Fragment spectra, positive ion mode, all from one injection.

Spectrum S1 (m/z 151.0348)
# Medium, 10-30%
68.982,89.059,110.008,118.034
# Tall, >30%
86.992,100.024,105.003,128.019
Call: Likely magnesium adduct ion: MgC5H7N2O2+. (p = 0.79) The spectrum may be mixed. Retention 14.1 min. Energy setting: 35.

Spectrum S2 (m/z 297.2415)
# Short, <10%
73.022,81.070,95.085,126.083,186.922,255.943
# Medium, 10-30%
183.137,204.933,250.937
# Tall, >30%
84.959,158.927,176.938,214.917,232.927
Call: Reads as inorganic or metal-containing ion. (p = 0.80). Retention 14.1 min. Energy setting: 35.

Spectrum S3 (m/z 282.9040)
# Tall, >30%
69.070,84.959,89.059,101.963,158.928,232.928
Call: Reads as inorganic or metal-containing ion. (p = 0.80). Retention 14.1 min. Energy setting: 35.

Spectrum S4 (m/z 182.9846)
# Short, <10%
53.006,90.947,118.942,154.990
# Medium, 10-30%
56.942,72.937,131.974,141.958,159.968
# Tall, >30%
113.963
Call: Reads as inorganic or metal-containing ion. (p = 0.80). Retention 14.1 min. Energy setting: 35.

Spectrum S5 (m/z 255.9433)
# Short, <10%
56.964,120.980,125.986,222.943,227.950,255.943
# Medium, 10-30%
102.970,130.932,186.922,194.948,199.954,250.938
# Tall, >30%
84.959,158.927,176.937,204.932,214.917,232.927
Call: Reads as inorganic or metal-containing ion. (p = 0.80). Retention 14.1 min. Energy setting: 35.

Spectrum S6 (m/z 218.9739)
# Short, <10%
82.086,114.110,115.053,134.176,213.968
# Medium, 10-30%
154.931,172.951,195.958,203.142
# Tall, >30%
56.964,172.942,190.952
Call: Reads as inorganic or metal-containing ion. (p = 0.80). Retention 14.1 min. Energy setting: 35.

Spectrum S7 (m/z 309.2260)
# Medium, 10-30%
62.017,138.859,176.062,275.141,291.220
# Tall, >30%
59.049 [C3H7O+]
Call: [M+H]+ of C15H32O6; best candidate, uncertain: PPG (5), CC(O)COC(C)COC(C)COC(C)COC(C)CO. (p = 0.57). Retention 14.1 min. Energy setting: 35.
Ranked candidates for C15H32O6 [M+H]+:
- PPG (5), CC(O)COC(C)COC(C)COC(C)COC(C)CO, p=0.57
- none of these, p=0.43

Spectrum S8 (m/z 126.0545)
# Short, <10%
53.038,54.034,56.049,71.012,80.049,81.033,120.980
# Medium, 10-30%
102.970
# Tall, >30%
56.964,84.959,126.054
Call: The ion is C6H8NO2+. Much of the strong signal is not assigned to this ion. The spectrum may be mixed. Retention 14.1 min. Energy setting: 35.

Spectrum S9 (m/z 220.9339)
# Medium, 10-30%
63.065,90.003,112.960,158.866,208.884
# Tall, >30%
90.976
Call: Reads as inorganic or metal-containing ion. (p = 0.65). Retention 14.1 min. Energy setting: 35.

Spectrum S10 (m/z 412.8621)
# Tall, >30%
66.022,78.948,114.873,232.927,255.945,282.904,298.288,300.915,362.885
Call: Reads as inorganic or metal-containing ion. (p = 0.65). Retention 14.1 min. Energy setting: 35.

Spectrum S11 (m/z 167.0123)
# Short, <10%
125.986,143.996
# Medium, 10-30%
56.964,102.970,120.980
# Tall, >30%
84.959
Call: Reads as inorganic or metal-containing ion. (p = 0.80). Retention 14.1 min. Energy setting: 35.

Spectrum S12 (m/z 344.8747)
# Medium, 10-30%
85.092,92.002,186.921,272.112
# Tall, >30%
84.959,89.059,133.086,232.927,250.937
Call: Reads as inorganic or metal-containing ion. (p = 0.80) The spectrum may be mixed. Retention 14.1 min. Energy setting: 35.

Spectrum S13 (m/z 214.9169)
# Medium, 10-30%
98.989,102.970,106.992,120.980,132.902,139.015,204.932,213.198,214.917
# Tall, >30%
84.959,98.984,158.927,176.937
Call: Reads as inorganic or metal-containing ion. (p = 0.80). Retention 14.1 min. Energy setting: 35.

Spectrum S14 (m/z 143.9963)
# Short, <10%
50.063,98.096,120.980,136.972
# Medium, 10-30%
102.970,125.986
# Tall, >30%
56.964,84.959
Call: Reads as inorganic or metal-containing ion. (p = 0.80). Retention 14.1 min. Energy setting: 35.

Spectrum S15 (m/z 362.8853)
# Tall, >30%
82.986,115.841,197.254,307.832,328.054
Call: Reads as inorganic or metal-containing ion. (p = 0.65). Retention 14.1 min. Energy setting: 35.

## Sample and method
Species: Homo sapiens
Acquired on: Obitrap ID-X Tribrid
Study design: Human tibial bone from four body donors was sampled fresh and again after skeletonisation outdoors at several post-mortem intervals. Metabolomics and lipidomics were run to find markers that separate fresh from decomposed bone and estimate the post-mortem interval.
Run details: method: HILIC, positive ESI, metabolomics; material: tibial bone; clinical group: deceased body donor; decomposition stage: Skeletonised; time: 872 days post-mortem
Project: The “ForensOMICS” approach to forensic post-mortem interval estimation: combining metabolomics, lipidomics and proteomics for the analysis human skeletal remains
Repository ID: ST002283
